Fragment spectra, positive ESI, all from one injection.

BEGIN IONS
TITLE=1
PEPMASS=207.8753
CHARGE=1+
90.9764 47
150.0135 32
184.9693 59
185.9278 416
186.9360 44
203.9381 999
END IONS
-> Likely inorganic or metal-containing ion. Elutes at 12.5 min.

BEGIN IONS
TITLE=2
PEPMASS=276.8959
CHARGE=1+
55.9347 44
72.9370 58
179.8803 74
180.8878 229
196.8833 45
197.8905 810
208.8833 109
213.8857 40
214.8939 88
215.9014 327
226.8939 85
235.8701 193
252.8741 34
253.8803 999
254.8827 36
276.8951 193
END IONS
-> Likely inorganic or metal-containing ion. Elutes at 12.5 min.

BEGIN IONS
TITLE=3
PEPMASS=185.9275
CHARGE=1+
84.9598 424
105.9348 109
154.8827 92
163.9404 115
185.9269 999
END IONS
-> Likely inorganic or metal-containing ion. Elutes at 12.5 min.

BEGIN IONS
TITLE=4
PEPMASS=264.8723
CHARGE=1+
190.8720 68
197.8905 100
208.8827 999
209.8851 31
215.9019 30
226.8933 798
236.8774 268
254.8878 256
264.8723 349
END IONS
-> Likely inorganic or metal-containing ion. Elutes at 12.5 min.

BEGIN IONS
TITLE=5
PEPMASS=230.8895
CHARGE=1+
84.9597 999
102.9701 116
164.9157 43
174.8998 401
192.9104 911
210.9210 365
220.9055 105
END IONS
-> Likely inorganic or metal-containing ion. Elutes at 12.5 min.

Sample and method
Sample origin: Mus musculus
MS platform: Q Exactive
Preparation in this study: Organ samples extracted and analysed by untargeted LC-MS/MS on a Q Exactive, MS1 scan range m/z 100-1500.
This injection: material: lung; sex: female
Project: ABX 3D Mouse Plates 22-28
Tags: 3DMouse
Accession: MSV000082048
